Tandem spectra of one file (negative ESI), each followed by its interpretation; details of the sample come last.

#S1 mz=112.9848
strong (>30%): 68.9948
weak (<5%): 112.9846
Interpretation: Neutral losses: CO2 to 68.9948. [M-H]- of C2HF3O2, probably Trifluoroacetic acid, O=C(O)C(F)(F)F. This scan alone may not settle the call. Confidence 0.78. It comes off at 0.3 min. Energy setting: 57.
Structure candidates for C2HF3O2 [M-H]-, most likely first: Trifluoroacetic acid, O=C(O)C(F)(F)F: 78%; none of these: 22%

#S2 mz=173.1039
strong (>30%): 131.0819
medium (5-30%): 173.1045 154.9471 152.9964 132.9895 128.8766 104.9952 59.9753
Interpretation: [M-H]- of C6H14N4O2; best candidate, uncertain: Arginine, NC(N)=NCCCC(N)C(=O)O. Likely class: Carboxylic acids and derivatives. Confidence 0.65. It comes off at 0.4 min. Energy setting: 57.
Structure candidates for C6H14N4O2 [M-H]-, most likely first: Arginine, NC(N)=NCCCC(N)C(=O)O: 65%; none of these: 35%

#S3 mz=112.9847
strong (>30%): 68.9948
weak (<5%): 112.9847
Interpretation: Neutral losses: CO2 to 68.9948. [M-H]- of C2HF3O2, probably Trifluoroacetic acid, O=C(O)C(F)(F)F. Likely class: Carboxylic acids and derivatives. This scan alone may not settle the call. Confidence 0.77. It comes off at 0.4 min. Energy setting: 57.
Structure candidates for C2HF3O2 [M-H]-, most likely first: Trifluoroacetic acid, O=C(O)C(F)(F)F: 77%; none of these: 23%

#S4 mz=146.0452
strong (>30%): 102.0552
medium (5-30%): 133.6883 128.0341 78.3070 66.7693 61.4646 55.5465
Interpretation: Neutral losses: H2O to 128.0341, CO2 to 102.0552. Likely glutamic acid, NC(CCC(=O)O)C(=O)O or a close isomer (C5H9NO4, [M-H]-). Confidence 0.85. It comes off at 0.4 min. Energy setting: 57.
Structure candidates for C5H9NO4 [M-H]-, most likely first: glutamic acid, NC(CCC(=O)O)C(=O)O: 48%; none of these: 52%

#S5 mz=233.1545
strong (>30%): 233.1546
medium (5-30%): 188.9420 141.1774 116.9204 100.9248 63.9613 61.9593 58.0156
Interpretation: Likely inorganic or metal-containing ion. Confidence 0.80. It comes off at 0.4 min. Energy setting: 57.

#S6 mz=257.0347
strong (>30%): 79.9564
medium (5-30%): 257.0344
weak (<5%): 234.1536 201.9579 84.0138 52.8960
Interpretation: Likely inorganic or metal-containing ion. Confidence 0.65. It comes off at 0.4 min. Energy setting: 57.

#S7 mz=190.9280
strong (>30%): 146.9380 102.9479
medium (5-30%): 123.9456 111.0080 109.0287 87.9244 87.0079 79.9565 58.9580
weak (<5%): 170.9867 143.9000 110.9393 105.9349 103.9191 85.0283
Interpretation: Likely inorganic or metal-containing ion. Confidence 0.80. It comes off at 0.4 min. Energy setting: 57.

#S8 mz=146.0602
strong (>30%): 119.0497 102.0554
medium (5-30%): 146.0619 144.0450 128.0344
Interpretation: Neutral losses: HCN to 119.0497. Ion formula probably C9H8NO-. This ion alone may not settle the call. It comes off at 0.4 min. Energy setting: 57.

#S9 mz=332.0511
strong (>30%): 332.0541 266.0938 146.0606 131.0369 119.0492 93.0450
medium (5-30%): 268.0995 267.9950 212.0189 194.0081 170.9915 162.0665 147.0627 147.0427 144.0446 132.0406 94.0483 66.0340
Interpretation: [M-H]- of C15H13N3O4S, probably Piroxicam, CN1C(C(=O)Nc2ccccn2)=C(O)c2ccccc2S1(=O)=O. What was isolated is the M+2 isotope of that ion. Confidence 0.77. It comes off at 0.4 min. Energy setting: 57.

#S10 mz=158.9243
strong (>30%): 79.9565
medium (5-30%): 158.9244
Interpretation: [M-H]- of CH4O3S3; best candidate, uncertain: (sulfodisulfanyl)methane, CSSS(=O)(=O)O. This scan alone may not settle the call. Confidence 0.69. It comes off at 0.4 min. Energy setting: 57.
Structure candidates for CH4O3S3 [M-H]-, most likely first: (sulfodisulfanyl)methane, CSSS(=O)(=O)O: 69%; none of these: 31%

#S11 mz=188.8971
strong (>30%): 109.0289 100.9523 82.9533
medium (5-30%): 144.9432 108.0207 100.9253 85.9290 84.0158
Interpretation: Likely inorganic or metal-containing ion. Confidence 0.80. The spectrum may be mixed. It comes off at 0.3 min. Energy setting: 57.

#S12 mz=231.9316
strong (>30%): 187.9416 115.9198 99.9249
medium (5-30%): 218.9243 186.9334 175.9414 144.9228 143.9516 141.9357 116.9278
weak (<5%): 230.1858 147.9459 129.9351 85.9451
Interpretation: Likely inorganic or metal-containing ion. Confidence 0.80. It comes off at 0.3 min. Energy setting: 57.

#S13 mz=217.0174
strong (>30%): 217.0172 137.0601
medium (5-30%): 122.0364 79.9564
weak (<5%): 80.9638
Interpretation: Neutral losses: SO3 to 137.0601. Ion C8H9O5S-, likely [M-H]- of C8H10O5S; structure open. Likely class: Organic sulfuric acids and derivatives. Confidence 0.87. It comes off at 0.4 min. Energy setting: 57.
Structure candidates for C8H10O5S [M-H]-, most likely first: 2-methoxy-4-methylphenol sulfate, COc1cc(C)ccc1OS(=O)(=O)O: 39%; none of these: 61%

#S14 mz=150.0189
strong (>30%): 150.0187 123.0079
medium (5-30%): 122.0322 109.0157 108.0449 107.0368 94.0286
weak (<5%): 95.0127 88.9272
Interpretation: Neutral losses: HCN to 123.0079. Ion formula probably C7H4NO3-. Confidence 0.52. It comes off at 0.4 min. Energy setting: 57.
Structure candidates for C7H5NO3 [M-H]-, most likely first: N-(3,6-dioxocyclohexa-1,4-dien-1-yl)formamide, O=CNC1=CC(=O)C=CC1=O: 7%; 1,3-benzoxazole-4,7-diol, Oc1ccc(O)c2ocnc12: 6%; O=CNC1=CC(=O)C(=O)C=C1 (in silico): 5%; 1,3-benzoxazole-6,7-diol, Oc1ccc2ncoc2c1O: 3%; none of these: 79%

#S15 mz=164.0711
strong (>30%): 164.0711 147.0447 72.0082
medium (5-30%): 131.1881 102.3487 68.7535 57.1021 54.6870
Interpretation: Neutral losses: NH3 to 147.0447. Best structure, with high confidence: Phenylalanine, NC(Cc1ccccc1)C(=O)O (C9H11NO2, [M-H]-). Likely class: Carboxylic acids and derivatives. Confidence 0.97. It comes off at 0.4 min. Energy setting: 57.
Structure candidates for C9H11NO2 [M-H]-, most likely first: Phenylalanine, NC(Cc1ccccc1)C(=O)O: 97%; none of these: 3%

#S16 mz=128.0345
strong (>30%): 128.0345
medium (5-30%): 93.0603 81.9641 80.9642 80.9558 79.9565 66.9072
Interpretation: Ion formula probably C5H6NO3-. It comes off at 0.4 min. Energy setting: 57.

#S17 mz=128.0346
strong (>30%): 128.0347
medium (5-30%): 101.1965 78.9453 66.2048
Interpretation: Ion formula C5H6NO3-; adduct and structure open. This scan alone may not settle the call. It comes off at 0.4 min. Energy setting: 57.

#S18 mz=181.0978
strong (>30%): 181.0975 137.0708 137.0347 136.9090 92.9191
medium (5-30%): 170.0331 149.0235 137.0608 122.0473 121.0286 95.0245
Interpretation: Ion C9H13N2O2-, likely [M-H]- of C9H14N2O2; structure open. Confidence 0.75. It comes off at 0.5 min. Energy setting: 57.
Structure candidates for C9H14N2O2 [M-H]-, most likely first: 5-pentan-2-yl-1H-pyrimidine-2,4-dione, CCCC(C)c1c[nH]c(=O)[nH]c1=O: 26%; CCC1(CC)C(=O)NC(=O)N=C1C (in silico): 7%; 6-methyl-5-(2-methylpropyl)-1H-pyrimidine-2,4-dione, Cc1[nH]c(=O)[nH]c(=O)c1CC(C)C: 5%; 5,5-diethyl-2-methyl-1H-pyrimidine-4,6-dione, CCC1(CC)C(=O)N=C(C)NC1=O: 3%; none of these: 59%

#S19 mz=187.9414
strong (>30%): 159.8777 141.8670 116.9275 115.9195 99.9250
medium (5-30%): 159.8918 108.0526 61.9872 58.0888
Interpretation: Likely inorganic or metal-containing ion. Confidence 0.80. It comes off at 0.4 min. Energy setting: 57.

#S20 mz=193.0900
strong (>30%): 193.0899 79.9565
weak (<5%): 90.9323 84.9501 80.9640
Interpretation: [M-H]- of C8H18O3S; best candidate, uncertain: octane-1-sulfonic acid, CCCCCCCCS(=O)(=O)O. Confidence 0.66. It comes off at 0.5 min. Energy setting: 57.
Structure candidates for C8H18O3S [M-H]-, most likely first: octane-1-sulfonic acid, CCCCCCCCS(=O)(=O)O: 66%; none of these: 34%

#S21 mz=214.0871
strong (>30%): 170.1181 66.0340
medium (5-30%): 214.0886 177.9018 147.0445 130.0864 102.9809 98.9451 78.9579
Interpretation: [M-H]- of C13H13NO2, probably 3-phenyl-2-pyrrolylpropanoic acid, O=C(O)C(Cc1ccccc1)n1cccc1. It comes off at 0.5 min. Energy setting: 57.

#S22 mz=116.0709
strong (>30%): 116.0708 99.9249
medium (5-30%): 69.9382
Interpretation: Ion formula C5H10NO2-; adduct and structure open. This scan alone may not settle the call. It comes off at 0.4 min. Energy setting: 57.

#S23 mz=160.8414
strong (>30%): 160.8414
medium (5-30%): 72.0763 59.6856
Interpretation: Likely inorganic or metal-containing ion. This scan alone may not settle the call. Confidence 0.78. It comes off at 0.4 min. Energy setting: 57.

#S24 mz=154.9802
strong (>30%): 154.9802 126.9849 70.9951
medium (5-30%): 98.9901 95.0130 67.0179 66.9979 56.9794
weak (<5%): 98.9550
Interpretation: Neutral losses: CO to 126.9849. Ion C6H3O3S-, likely [M-H]- of C6H4O3S; structure open. Confidence 0.76. It comes off at 0.4 min. Energy setting: 57.
Structure candidates for C6H4O3S [M-H]-, most likely first: 2-hydroxy-6-sulfanylcyclohexa-2,5-diene-1,4-dione, O=C1C=C(O)C(=O)C(S)=C1: 19%; 2-hydroxy-3-sulfanylcyclohexa-2,5-diene-1,4-dione, O=C1C=CC(=O)C(S)=C1O: 19%; thieno[3,2-b]furan-2,5-diol, Oc1cc2sc(O)cc2o1: 4%; none of these: 58%

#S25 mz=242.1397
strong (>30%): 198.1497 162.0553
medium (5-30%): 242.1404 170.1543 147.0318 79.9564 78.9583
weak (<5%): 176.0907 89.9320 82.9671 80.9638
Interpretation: Neutral losses: CO2 to 198.1497. Ion formula probably C12H20NO4-. Confidence 0.56. It comes off at 0.4 min. Energy setting: 57.

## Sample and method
Mass spectrometer: Thermo Q Exactive HF hybrid Orbitrap
Run details: run type: medium control; medium: Brain Heart Infusion; material: bacterial growth medium; dose: 20 µM; treatment: Piroxicam
Dataset: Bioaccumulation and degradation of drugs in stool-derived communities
